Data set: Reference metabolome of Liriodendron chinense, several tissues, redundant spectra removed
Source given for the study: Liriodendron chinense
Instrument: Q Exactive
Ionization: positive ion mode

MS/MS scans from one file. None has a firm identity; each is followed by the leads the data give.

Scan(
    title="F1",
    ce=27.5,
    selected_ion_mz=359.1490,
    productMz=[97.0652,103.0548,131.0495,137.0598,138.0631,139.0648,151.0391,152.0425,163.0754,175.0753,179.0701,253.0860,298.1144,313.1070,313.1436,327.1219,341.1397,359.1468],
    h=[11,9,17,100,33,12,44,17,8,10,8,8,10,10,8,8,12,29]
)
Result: Mass differences fit H2O to 341.1397, C2H6O to 313.1070. Peaks explained: 151.0391 C8H7O3+, 137.0598 C8H9O2+, 131.0495 C9H7O+. Likely formula C20H22O6 ([M+H]+, ion C20H23O6+).
Candidates for C20H22O6 [M+H]+, with the chance of each: 28% COc1ccc(C2OCC3C(c4ccc(OC)c(O)c4)OCC23)cc1O; 20% pinoresinol, COc1cc(C2OCC3C(c4ccc(O)c(OC)c4)OCC23)ccc1O; 5% COc1ccc(CC2COC(c3ccc(O)c(OC)c3)C23CO3)cc1O; 47% other

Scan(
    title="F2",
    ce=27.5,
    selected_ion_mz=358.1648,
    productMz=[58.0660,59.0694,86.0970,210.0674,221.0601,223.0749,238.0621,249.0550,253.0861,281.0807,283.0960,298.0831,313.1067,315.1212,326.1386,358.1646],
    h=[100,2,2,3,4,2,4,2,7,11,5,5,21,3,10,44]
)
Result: Mass differences fit CH4O to 326.1386, C2H7N to 313.1067. Peaks explained: 313.1067 C18H17O5+, 281.0807 C17H13O4+, 58.0660 C3H8N+. Likely formula C20H24NO5 ([M]+, ion C20H24NO5+). Likely class: Aporphines.

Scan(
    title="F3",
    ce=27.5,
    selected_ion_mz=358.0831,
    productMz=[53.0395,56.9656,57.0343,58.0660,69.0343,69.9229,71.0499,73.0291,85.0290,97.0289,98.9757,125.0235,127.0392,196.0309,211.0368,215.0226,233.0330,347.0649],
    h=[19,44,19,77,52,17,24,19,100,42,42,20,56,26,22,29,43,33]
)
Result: Mass differences fit C6H10O5 to 196.0309. Low-mass fragments fit 127.0392 C6H7O3+, 125.0235 C6H5O3+, 97.0289 C5H5O2+.

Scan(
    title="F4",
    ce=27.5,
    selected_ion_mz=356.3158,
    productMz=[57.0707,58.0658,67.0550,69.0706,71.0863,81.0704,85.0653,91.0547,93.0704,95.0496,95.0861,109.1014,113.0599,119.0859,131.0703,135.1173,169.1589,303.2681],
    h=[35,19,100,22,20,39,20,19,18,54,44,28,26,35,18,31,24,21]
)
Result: Fragment formulas: 95.0861 C7H11+, 95.0496 C6H7O+, 81.0704 C6H9+, 67.0550 C5H7+. Likely formula C21H38O3 ([M+NH4]+, ion C21H42NO3+).

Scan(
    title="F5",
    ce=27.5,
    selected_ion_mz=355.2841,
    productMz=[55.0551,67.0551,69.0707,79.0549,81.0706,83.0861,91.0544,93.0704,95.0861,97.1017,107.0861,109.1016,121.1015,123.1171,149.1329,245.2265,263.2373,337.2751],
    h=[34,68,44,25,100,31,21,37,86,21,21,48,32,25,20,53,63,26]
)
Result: Mass differences fit H2O to 337.2751. Assigned ions: 95.0861 C7H11+, 81.0706 C6H9+, 67.0551 C5H7+. Likely formula C21H38O4 ([M+H]+, ion C21H39O4+).

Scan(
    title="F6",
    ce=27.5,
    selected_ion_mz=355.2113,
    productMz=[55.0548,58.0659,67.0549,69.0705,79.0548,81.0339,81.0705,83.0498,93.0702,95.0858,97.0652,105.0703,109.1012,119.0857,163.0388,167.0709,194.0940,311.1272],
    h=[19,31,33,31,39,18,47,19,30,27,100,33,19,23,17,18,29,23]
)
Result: Fragment formulas: 105.0703 C8H9+, 97.0652 C6H9O+, 81.0705 C6H9+, 79.0548 C6H7+, 69.0705 C5H9+, 67.0549 C5H7+. Likely formula C19H30O6 ([M+H]+, ion C19H31O6+).

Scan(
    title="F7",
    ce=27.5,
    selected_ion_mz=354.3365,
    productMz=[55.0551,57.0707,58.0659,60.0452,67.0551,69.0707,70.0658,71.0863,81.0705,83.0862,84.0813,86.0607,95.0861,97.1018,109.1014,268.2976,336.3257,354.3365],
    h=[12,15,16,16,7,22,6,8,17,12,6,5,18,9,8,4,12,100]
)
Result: Mass differences fit H2O to 336.3257. Main product ions: 95.0861 C7H11+, 81.0705 C6H9+, 69.0707 C5H9+. Likely formula C22H43NO2 ([M+H]+, ion C22H44NO2+).

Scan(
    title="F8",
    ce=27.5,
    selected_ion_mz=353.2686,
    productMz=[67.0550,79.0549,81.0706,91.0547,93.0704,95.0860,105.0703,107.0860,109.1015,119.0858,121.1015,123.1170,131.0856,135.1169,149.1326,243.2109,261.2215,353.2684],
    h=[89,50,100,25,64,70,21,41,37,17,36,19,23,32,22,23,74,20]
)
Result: Assigned ions: 81.0706 C6H9+, 67.0550 C5H7+. Tentatively the lipid MG 18:3 (C21H36O4, [M+H]+).
